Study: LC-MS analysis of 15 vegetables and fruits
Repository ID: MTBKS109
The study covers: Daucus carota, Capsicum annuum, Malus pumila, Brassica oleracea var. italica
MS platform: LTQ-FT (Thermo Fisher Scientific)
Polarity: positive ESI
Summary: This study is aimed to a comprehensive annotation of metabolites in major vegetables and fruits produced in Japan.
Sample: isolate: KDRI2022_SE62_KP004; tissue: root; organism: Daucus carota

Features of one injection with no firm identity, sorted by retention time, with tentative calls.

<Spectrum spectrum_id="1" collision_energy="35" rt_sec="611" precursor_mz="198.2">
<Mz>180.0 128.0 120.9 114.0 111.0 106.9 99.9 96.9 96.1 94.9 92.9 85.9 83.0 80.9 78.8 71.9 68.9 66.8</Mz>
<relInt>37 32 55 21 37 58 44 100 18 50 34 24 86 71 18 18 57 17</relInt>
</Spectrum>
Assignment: Tentative composition C12H24NO+. This spectrum alone may not be enough to confirm it.

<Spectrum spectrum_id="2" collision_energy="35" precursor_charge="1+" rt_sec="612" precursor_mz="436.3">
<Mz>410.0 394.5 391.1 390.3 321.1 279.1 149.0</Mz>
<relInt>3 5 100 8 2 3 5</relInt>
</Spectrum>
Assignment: Tentative composition C26H46NO4+. This spectrum alone may not be enough to confirm it.

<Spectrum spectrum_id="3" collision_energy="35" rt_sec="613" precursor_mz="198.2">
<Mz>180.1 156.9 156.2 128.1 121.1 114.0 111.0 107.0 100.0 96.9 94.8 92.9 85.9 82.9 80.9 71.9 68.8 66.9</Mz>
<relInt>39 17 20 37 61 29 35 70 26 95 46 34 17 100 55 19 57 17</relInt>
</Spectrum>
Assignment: Tentative composition C12H24NO+. This spectrum alone may not be enough to confirm it.

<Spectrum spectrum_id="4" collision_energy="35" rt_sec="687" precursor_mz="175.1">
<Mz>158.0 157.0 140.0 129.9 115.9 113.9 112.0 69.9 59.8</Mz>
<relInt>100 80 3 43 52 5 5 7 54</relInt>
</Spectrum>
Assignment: Tentative composition C6H15N4O2+. This spectrum alone may not be enough to confirm it.

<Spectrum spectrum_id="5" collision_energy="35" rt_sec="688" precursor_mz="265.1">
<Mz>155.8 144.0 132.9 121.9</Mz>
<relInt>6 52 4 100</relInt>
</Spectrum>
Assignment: Tentative composition C12H17N4OS+. This spectrum alone may not be enough to confirm it.

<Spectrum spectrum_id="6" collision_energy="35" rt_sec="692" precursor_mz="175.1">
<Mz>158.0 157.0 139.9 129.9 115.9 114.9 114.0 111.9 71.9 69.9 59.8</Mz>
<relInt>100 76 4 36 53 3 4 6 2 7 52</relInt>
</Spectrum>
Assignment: Tentative composition C6H15N4O2+. This spectrum alone may not be enough to confirm it.

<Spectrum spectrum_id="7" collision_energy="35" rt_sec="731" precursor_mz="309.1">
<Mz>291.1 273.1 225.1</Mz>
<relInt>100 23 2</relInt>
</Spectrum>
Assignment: Tentative composition C11H21N2O8+. This spectrum alone may not be enough to confirm it.

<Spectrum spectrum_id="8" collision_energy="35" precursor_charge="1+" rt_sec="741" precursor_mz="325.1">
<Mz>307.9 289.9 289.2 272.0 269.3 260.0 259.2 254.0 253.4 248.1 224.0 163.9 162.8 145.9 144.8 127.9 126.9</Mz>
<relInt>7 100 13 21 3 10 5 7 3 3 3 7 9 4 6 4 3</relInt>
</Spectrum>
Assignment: Tentative composition C12H21O10+. This spectrum alone may not be enough to confirm it.

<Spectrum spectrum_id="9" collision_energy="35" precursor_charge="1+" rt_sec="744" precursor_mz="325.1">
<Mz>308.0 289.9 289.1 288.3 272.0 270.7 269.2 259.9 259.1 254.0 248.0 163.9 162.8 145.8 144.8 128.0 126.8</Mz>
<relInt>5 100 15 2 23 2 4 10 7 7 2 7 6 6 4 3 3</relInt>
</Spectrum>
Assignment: Tentative composition C12H21O10+. This spectrum alone may not be enough to confirm it.

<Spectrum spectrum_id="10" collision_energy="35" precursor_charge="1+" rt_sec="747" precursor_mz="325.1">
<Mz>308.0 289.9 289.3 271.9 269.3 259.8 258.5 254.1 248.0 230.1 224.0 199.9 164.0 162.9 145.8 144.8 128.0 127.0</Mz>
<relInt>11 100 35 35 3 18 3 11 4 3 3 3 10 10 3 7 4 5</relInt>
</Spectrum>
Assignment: Tentative composition C12H21O10+. This spectrum alone may not be enough to confirm it.

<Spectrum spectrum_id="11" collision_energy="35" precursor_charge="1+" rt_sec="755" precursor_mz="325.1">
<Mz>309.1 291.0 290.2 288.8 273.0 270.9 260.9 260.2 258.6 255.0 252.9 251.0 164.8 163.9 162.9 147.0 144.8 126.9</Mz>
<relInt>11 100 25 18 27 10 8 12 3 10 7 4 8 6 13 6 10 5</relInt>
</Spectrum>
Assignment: Tentative composition C12H21O10+. This spectrum alone may not be enough to confirm it.

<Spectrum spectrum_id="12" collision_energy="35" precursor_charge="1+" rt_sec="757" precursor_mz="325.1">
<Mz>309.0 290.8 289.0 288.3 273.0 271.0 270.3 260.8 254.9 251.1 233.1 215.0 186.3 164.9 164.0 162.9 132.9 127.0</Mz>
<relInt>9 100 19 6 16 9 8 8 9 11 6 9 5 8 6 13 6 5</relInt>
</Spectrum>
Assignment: Tentative composition C12H21O10+. This spectrum alone may not be enough to confirm it.

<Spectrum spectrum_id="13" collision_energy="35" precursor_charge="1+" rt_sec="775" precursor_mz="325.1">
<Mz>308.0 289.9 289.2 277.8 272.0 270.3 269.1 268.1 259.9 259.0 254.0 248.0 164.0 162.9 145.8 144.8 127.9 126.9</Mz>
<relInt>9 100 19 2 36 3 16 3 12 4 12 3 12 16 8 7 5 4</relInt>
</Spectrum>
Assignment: Tentative composition C12H21O10+. This spectrum alone may not be enough to confirm it.

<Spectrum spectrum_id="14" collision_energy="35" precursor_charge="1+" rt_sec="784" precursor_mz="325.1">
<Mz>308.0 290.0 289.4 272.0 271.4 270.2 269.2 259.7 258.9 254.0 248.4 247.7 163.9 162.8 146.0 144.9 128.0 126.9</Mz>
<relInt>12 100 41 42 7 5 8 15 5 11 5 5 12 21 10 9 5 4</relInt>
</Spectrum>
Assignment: Tentative composition C12H21O10+. This spectrum alone may not be enough to confirm it.

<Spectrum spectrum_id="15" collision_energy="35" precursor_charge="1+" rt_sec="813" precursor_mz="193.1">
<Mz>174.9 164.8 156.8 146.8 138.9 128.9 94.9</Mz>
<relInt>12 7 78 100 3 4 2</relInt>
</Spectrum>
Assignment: Tentative composition C7H13O6+. This spectrum alone may not be enough to confirm it.

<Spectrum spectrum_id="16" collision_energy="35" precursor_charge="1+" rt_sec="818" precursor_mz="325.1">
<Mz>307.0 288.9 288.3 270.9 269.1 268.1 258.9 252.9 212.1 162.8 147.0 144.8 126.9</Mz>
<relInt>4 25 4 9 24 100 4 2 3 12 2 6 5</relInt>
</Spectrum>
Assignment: Tentative composition C12H21O10+. This spectrum alone may not be enough to confirm it.

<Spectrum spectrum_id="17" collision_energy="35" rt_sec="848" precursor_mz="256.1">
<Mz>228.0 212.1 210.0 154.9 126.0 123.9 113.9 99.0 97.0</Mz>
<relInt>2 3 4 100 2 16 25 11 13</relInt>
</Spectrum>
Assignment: Tentative composition C11H18N3O4+. This spectrum alone may not be enough to confirm it.

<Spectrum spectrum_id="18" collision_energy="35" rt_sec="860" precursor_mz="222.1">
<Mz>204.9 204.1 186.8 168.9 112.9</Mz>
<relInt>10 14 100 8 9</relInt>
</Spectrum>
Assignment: Tentative composition C7H12NO7+. This spectrum alone may not be enough to confirm it.

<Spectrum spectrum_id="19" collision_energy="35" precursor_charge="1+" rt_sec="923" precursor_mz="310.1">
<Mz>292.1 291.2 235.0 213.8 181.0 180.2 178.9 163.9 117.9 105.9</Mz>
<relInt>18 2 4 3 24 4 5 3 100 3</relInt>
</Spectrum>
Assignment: Tentative composition C11H20NO9+. This spectrum alone may not be enough to confirm it.

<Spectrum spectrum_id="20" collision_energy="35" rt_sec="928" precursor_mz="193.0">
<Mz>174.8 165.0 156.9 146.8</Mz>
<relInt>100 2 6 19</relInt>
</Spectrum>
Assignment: Tentative composition C6H9O7+. This spectrum alone may not be enough to confirm it.

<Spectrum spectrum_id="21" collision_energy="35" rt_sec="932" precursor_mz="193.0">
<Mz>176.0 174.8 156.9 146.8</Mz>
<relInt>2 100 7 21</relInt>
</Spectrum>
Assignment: Tentative composition C6H9O7+. This spectrum alone may not be enough to confirm it.

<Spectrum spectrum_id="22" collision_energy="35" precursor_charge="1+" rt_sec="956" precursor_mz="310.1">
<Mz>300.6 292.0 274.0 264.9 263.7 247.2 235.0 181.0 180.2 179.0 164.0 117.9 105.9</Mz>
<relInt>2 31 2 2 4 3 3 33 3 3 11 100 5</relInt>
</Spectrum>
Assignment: Tentative composition C11H20NO9+. This spectrum alone may not be enough to confirm it.

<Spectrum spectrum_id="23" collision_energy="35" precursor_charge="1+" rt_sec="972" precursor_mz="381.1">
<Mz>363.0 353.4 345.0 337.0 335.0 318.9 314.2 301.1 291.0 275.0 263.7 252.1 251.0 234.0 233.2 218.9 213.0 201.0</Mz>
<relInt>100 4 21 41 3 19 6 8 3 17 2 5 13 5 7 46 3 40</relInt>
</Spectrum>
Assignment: Tentative composition C15H18NaO10+. This spectrum alone may not be enough to confirm it.

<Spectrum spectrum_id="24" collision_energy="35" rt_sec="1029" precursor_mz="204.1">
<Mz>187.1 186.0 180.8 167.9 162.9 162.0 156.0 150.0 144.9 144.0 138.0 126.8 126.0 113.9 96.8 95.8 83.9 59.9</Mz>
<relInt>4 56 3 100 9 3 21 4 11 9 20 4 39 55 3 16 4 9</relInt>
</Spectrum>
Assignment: Tentative composition C8H14NO5+. This spectrum alone may not be enough to confirm it.

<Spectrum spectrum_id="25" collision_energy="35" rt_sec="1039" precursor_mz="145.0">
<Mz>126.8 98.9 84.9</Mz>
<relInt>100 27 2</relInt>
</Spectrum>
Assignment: Tentative composition C6H9O4+. This spectrum alone may not be enough to confirm it.
